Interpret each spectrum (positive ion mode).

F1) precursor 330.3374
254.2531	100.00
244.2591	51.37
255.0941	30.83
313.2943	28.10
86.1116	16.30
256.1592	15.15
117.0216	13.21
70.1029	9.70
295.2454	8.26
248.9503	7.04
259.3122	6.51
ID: Best ion formula, uncertain: C20H44NO2+. Much of the strong signal is not assigned to this ion. RT 1101 s.

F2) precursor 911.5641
651.5251	100.00
282.9617	64.99 [C8H5NaO8P+]
629.5362	26.93 [C37H73O7+]
669.5423	6.18
ID: C47H85NaO13P+; most likely C47H85O13P as [M+Na]+. No structure assigned. A better scan would help confirm this. RT 1091 s.

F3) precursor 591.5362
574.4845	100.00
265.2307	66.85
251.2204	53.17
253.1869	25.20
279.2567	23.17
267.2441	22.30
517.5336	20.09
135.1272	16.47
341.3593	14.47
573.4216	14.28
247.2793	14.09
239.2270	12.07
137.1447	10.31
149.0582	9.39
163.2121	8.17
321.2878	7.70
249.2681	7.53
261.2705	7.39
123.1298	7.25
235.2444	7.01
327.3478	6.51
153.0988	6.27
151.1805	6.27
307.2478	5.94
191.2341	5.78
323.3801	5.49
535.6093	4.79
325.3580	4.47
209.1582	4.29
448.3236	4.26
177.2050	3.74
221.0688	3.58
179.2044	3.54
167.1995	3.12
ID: The ion is C38H71O4+. A better scan would help confirm this. Much of the strong signal is not assigned to this ion. RT 1085 s.

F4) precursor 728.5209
146.9822	100.00 [C2H5NaO4P+]
523.4734	41.65 [C33H63O4+]
545.4526	35.13
669.4450	12.68
544.4985	10.89
543.4951	4.50
728.5220	4.28 [C38H76NNaO8P+ (precursor)]
668.4918	3.46
211.2059	3.26
441.2390	3.04
ID: C38H76NNaO8P+; most likely C38H76NO8P as [M+Na]+. No structure assigned. Likely class: Glycerophospholipids. RT 1107 s.

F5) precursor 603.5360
603.5363	100.00 [C39H71O4+ (precursor)]
95.0858	93.90 [C7H11+]
341.3062	89.70 [C21H41O3+]
109.1015	61.13 [C8H13+]
97.1015	40.87 [C7H13+]
123.1172	32.52 [C9H15+]
121.1016	26.71 [C9H13+]
135.1172	25.46 [C10H15+]
111.1171	20.57 [C8H15+]
97.0651	19.04 [C6H9O+]
137.1329	17.54 [C10H17+]
149.1331	14.17 [C11H17+]
107.0857	13.94 [C8H11+]
133.1016	13.94 [C10H13+]
161.1335	13.39 [C12H17+]
93.0704	13.35 [C7H9+]
245.2276	12.71 [C18H29+]
265.2535	12.70 [C18H33O+]
395.3195	12.05
163.1483	11.04 [C12H19+]
267.2697	8.47 [C18H35O+]
119.0856	8.17 [C9H11+]
147.1176	7.06 [C11H15+]
151.1489	7.00 [C11H19+]
263.2379	6.55 [C18H31O+]
111.0808	6.27 [C7H11O+]
247.2437	5.57
175.1492	5.56 [C13H19+]
125.1329	5.04 [C9H17+]
179.1802	4.77 [C13H23+]
165.1638	4.72 [C12H21+]
339.2905	4.41 [C21H39O3+]
91.0545	4.15 [C7H7+]
123.0811	3.49
139.1125	3.32
513.4680	3.20
ID: C39H71O4+; most likely C39H72O5 as [M+H-H2O]+. No structure assigned. Likely class: Glycerolipids. RT 1093 s.

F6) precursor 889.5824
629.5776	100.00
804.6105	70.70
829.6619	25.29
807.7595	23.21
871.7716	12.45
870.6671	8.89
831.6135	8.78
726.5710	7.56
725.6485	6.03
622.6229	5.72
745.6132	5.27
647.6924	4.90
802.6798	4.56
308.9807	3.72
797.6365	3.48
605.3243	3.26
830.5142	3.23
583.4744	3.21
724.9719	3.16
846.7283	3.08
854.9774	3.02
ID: Best ion formula, uncertain: C47H86O13P+. A better scan would help confirm this. RT 1091 s.

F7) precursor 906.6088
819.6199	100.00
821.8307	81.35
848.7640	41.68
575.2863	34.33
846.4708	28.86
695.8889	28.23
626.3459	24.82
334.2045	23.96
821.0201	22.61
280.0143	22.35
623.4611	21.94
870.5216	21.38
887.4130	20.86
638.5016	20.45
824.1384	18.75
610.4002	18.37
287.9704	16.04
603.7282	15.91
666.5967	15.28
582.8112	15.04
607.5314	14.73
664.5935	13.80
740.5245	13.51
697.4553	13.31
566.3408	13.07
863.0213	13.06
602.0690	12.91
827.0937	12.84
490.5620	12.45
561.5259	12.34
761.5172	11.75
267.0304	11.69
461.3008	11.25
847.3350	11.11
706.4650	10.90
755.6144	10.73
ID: Best ion formula, uncertain: C47H89NO13P+. A better scan would help confirm this. RT 1079 s.

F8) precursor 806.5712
184.0316	100.00
746.5146	19.03 [C43H73NO7P+]
719.5109	10.89
563.5262	6.84
747.5068	6.30
622.5446	3.12
ID: C46H81NO8P+; most likely C46H80NO8P as [M+H]+. No structure assigned. Likely class: Glycerophospholipids. RT 1093 s.

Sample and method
Source: Homo sapiens
Instrument: LTQ Orbitrap Velos
Time: 48 h
Material: cells
Treatment: viral protein NSP4 plasmid
Strain: HEK293T
Dataset: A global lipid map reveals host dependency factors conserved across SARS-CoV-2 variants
